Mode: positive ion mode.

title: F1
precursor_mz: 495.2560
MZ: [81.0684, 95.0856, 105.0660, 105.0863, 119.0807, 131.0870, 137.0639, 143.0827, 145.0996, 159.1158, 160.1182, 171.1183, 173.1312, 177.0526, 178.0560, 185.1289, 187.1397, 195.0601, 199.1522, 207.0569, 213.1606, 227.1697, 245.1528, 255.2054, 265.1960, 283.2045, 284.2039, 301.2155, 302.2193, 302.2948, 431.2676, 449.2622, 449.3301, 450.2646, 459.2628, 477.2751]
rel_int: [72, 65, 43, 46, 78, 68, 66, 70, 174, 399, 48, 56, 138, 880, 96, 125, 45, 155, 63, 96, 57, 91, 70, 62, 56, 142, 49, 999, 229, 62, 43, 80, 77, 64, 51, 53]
Ion formula probably C26H39O9+. It comes off at 917 s.
Annotated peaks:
81.0684: C6H9+
95.0856: C7H11+
131.0870: C10H11+
159.1158: C12H15+
171.1183: C13H15+
173.1312: C13H17+
177.0526: C10H9O3+
245.1528: C16H21O2+
265.1960: C20H25+
283.2045: C20H27O+
301.2155: C20H29O2+

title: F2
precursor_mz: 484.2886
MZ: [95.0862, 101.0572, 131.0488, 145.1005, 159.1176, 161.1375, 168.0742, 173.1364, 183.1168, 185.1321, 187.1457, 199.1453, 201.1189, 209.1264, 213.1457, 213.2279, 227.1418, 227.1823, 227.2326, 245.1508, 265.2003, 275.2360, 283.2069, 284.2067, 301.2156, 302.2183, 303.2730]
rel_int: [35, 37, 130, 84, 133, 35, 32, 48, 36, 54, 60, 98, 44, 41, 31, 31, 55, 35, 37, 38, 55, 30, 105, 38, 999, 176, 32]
Ion formula probably C25H42NO8+. It comes off at 1016 s.
Annotated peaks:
131.0488: C9H7O+
159.1176: C12H15+
185.1321: C14H17+
187.1457: C14H19+
227.1418: C16H19O+
265.2003: C13H29O5+
301.2156: C20H29O2+

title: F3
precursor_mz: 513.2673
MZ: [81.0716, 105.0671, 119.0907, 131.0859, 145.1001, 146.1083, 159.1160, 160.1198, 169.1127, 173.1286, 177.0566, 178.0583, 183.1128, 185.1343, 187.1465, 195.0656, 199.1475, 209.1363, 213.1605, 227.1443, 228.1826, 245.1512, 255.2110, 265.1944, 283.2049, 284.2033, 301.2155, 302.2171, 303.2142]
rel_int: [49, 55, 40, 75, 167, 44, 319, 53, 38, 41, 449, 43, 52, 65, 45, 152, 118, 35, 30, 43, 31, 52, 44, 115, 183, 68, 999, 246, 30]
Ion formula probably C26H41O10+. It comes off at 919 s.
Annotated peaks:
81.0716: C6H9+
131.0859: C10H11+
159.1160: C12H15+
185.1343: C14H17+
187.1465: C14H19+
195.0656: C10H11O4+
199.1475: C15H19+
227.1443: C16H19O+
245.1512: C16H21O2+
255.2110: C19H27+
265.1944: C20H25+
283.2049: C20H27O+
301.2155: C20H29O2+

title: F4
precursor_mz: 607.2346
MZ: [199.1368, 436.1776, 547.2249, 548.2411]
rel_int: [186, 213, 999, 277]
Ion formula probably C28H40NaO13+. This scan alone may not settle the call. It comes off at 1184 s.

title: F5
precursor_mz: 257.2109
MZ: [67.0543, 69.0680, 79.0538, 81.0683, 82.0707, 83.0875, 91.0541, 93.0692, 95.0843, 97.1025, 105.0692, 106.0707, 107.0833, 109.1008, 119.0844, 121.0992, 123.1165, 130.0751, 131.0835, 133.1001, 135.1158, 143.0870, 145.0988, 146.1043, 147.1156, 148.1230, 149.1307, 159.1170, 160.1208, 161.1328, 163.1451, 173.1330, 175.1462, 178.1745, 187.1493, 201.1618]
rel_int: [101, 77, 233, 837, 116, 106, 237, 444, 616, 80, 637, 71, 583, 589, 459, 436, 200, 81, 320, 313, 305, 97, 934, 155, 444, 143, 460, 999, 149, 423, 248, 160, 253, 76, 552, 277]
Ion formula probably C15H29O3+. It comes off at 929 s.
Annotated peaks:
67.0543: C5H7+
69.0680: C5H9+
79.0538: C6H7+
81.0683: C6H9+
91.0541: C7H7+
93.0692: C7H9+
95.0843: C7H11+
97.1025: C7H13+
105.0692: C8H9+
109.1008: C8H13+
119.0844: C9H11+
121.0992: C9H13+
123.1165: C9H15+
131.0835: C10H11+
133.1001: C10H13+
135.1158: C10H15+
159.1170: C12H15+ loss of C3H14O3
161.1328: C12H17+ loss of C3H12O3
173.1330: C13H17+ loss of C2H12O3
175.1462: C13H19+ loss of C2H10O3
187.1493: C14H19+ loss of CH10O3

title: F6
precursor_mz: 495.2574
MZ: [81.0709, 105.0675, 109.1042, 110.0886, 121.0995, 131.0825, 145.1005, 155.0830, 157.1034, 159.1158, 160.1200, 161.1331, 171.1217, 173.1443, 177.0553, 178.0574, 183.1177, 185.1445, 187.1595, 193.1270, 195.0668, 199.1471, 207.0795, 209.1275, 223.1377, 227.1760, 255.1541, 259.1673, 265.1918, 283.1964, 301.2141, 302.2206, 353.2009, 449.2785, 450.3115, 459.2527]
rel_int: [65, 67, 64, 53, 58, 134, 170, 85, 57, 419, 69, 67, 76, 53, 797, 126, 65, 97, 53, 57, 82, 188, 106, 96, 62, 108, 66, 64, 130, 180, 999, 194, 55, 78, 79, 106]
Ion formula probably C26H39O9+. It comes off at 916 s.
Annotated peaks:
81.0709: C6H9+
121.0995: C9H13+
159.1158: C12H15+
161.1331: C12H17+
177.0553: C10H9O3+
183.1177: C14H15+
195.0668: C10H11O4+
199.1471: C15H19+
207.0795: C15H11O+
259.1673: C17H23O2+
265.1918: C20H25+
301.2141: C20H29O2+

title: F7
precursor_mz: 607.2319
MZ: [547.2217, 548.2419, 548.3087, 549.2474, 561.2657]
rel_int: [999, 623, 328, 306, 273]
Ion formula probably C28H40NaO13+. This scan alone may not settle the call. It comes off at 1182 s.

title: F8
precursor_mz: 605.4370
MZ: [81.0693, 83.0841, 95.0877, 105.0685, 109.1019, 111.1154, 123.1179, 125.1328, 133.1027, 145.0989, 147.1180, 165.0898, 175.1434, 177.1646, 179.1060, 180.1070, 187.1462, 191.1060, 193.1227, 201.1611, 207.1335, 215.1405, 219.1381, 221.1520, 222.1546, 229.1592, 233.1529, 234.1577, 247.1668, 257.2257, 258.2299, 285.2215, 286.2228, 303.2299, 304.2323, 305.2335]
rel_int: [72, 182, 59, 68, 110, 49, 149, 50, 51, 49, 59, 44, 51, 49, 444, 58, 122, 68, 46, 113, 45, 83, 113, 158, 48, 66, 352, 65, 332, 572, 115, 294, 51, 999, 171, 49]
Ion formula probably C36H61O7+. This scan alone may not settle the call. It comes off at 950 s.
Annotated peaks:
81.0693: C6H9+
83.0841: C6H11+
105.0685: C8H9+
109.1019: C8H13+
111.1154: C8H15+
123.1179: C9H15+
125.1328: C9H17+
133.1027: C10H13+
147.1180: C11H15+
165.0898: C10H13O2+
177.1646: C13H21+
179.1060: C11H15O2+
187.1462: C14H19+
191.1060: C12H15O2+
193.1227: C12H17O2+
215.1405: C15H19O+
219.1381: C14H19O2+
221.1520: C14H21O2+
229.1592: C16H21O+
233.1529: C15H21O2+
247.1668: C16H23O2+
257.2257: C19H29+
285.2215: C20H29O+
303.2299: C20H31O2+

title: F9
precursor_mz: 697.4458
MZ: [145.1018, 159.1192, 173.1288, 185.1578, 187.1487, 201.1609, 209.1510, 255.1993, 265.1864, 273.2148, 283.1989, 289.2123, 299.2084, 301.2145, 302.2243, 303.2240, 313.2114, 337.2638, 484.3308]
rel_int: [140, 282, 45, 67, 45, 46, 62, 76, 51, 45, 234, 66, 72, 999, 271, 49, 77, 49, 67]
Tentatively the lipid PA 35:5;O (C38H65O9P, [M+H]+). It comes off at 1256 s.
Annotated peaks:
187.1487: C14H19+
209.1510: C13H21O2+
301.2145: C20H29O2+

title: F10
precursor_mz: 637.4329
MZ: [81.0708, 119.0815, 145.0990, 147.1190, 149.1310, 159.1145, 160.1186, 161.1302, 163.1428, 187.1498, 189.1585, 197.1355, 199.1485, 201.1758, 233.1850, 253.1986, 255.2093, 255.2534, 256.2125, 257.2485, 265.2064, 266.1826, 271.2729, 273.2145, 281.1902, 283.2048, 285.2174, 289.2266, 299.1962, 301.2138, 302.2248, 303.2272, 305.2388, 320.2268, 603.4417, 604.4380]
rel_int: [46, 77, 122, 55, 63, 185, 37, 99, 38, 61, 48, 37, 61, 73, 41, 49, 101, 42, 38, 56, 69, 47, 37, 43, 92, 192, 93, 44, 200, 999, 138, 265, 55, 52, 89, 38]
Ion formula probably C36H61O9+. This scan alone may not settle the call. It comes off at 1323 s.
Annotated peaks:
81.0708: C6H9+
149.1310: C11H17+
187.1498: C14H19+
199.1485: C15H19+
255.2093: C19H27+
257.2485: C16H33O2+
281.1902: C20H25O+
283.2048: C20H27O+
301.2138: C20H29O2+

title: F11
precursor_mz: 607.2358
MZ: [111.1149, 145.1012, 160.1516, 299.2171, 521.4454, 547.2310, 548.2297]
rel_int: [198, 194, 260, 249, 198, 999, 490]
Ion formula probably C28H40NaO13+. This scan alone may not settle the call. It comes off at 1184 s.

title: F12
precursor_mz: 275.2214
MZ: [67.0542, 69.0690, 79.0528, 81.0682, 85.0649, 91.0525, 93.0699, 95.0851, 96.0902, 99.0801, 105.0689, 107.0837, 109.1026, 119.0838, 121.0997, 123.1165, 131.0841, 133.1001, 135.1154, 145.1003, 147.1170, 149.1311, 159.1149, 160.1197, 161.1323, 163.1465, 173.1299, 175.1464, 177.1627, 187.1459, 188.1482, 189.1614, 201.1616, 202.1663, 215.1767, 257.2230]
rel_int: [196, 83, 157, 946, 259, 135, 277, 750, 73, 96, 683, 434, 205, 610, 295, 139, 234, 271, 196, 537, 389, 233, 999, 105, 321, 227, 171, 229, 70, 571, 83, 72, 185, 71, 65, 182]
Ion formula probably C15H31O4+. Another ion of the same compound would help confirm this. It comes off at 929 s.
Annotated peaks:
67.0542: C5H7+
69.0690: C5H9+
79.0528: C6H7+
81.0682: C6H9+
85.0649: C5H9O+
91.0525: C7H7+
93.0699: C7H9+
95.0851: C7H11+
99.0801: C6H11O+
105.0689: C8H9+
107.0837: C8H11+
109.1026: C8H13+
119.0838: C9H11+
121.0997: C9H13+
123.1165: C9H15+
131.0841: C10H11+
133.1001: C10H13+
135.1154: C10H15+
147.1170: C11H15+
149.1311: C11H17+
159.1149: C12H15+
161.1323: C12H17+
163.1465: C12H19+
175.1464: C13H19+
177.1627: C13H21+ loss of C2H10O4
187.1459: C14H19+ loss of CH12O4
189.1614: C14H21+ loss of CH10O4

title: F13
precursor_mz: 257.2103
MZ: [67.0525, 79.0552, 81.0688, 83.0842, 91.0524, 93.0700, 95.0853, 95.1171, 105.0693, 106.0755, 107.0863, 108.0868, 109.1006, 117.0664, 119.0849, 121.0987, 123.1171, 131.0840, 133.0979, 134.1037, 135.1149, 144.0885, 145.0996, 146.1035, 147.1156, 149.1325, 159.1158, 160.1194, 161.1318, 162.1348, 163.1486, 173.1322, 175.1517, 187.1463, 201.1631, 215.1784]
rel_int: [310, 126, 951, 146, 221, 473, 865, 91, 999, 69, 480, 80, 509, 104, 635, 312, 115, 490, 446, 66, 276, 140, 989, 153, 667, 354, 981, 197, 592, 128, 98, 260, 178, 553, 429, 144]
Ion formula probably C15H29O3+. It comes off at 931 s.
Annotated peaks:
67.0525: C5H7+
79.0552: C6H7+
81.0688: C6H9+
83.0842: C6H11+
91.0524: C7H7+
93.0700: C7H9+
95.0853: C7H11+
105.0693: C8H9+
107.0863: C8H11+
109.1006: C8H13+
119.0849: C9H11+
123.1171: C9H15+
131.0840: C10H11+
135.1149: C10H15+
159.1158: C12H15+ loss of C3H14O3
161.1318: C12H17+ loss of C3H12O3
163.1486: C12H19+ loss of C3H10O3
173.1322: C13H17+ loss of C2H12O3
187.1463: C14H19+ loss of CH10O3

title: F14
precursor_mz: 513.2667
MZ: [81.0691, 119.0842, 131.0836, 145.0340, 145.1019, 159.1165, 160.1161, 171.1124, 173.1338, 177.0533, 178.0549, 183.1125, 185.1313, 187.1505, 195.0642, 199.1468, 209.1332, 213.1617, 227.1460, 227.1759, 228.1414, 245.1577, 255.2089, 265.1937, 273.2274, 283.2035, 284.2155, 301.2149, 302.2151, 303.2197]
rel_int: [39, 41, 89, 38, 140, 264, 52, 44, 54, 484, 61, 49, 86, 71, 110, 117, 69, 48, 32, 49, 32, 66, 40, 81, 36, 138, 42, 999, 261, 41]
Ion formula probably C26H41O10+. It comes off at 918 s.
Annotated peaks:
119.0842: C9H11+
131.0836: C10H11+
159.1165: C12H15+
173.1338: C13H17+
177.0533: C10H9O3+
185.1313: C14H17+
195.0642: C10H11O4+
199.1468: C15H19+
209.1332: C16H17+
213.1617: C16H21+
255.2089: C19H27+
265.1937: C20H25+
283.2035: C20H27O+
301.2149: C20H29O2+

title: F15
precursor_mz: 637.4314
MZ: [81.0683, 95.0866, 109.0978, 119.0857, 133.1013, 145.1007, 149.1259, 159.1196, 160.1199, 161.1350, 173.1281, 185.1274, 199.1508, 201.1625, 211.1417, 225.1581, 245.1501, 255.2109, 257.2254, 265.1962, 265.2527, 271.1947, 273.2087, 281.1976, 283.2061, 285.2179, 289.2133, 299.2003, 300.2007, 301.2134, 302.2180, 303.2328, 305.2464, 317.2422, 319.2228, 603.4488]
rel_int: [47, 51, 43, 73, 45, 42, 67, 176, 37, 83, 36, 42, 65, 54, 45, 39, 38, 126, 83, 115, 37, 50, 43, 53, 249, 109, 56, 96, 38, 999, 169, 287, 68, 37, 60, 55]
Ion formula probably C36H61O9+. It comes off at 1324 s.
Annotated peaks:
81.0683: C6H9+
95.0866: C7H11+
119.0857: C9H11+
133.1013: C10H13+
201.1625: C15H21+
255.2109: C19H27+
257.2254: C19H29+
265.1962: C20H25+
273.2087: C15H29O4+
281.1976: C13H29O6+
283.2061: C20H27O+
285.2179: C20H29O+
289.2133: C19H29O2+
299.2003: C20H27O2+
301.2134: C20H29O2+
303.2328: C20H31O2+
305.2464: C20H33O2+
319.2228: C20H31O3+

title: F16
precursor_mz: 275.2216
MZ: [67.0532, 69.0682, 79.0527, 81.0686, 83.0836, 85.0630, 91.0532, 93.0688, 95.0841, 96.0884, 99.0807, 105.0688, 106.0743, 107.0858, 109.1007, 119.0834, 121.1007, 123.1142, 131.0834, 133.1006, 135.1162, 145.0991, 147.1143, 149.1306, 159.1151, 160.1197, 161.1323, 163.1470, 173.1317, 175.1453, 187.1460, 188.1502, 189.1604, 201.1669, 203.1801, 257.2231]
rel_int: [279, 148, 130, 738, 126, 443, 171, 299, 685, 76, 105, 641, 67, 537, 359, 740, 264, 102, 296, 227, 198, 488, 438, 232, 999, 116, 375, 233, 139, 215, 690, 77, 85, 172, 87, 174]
Ion formula probably C15H31O4+. Another ion of the same compound would help confirm this. It comes off at 928 s.
Annotated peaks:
67.0532: C5H7+
69.0682: C5H9+
79.0527: C6H7+
81.0686: C6H9+
83.0836: C6H11+
85.0630: C5H9O+
91.0532: C7H7+
93.0688: C7H9+
95.0841: C7H11+
99.0807: C6H11O+
105.0688: C8H9+
107.0858: C8H11+
109.1007: C8H13+
121.1007: C9H13+
133.1006: C10H13+
135.1162: C10H15+
149.1306: C11H17+
159.1151: C12H15+
161.1323: C12H17+
163.1470: C12H19+
173.1317: C13H17+
187.1460: C14H19+ loss of CH12O4
203.1801: C15H23+ loss of H8O4

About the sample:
Organism: Eremophila flabellata
Mass spectrometer: micrOTOF-Q II
Phylogenetic clade: h12
Material: leaf extract
Setting: eremean
Dataset: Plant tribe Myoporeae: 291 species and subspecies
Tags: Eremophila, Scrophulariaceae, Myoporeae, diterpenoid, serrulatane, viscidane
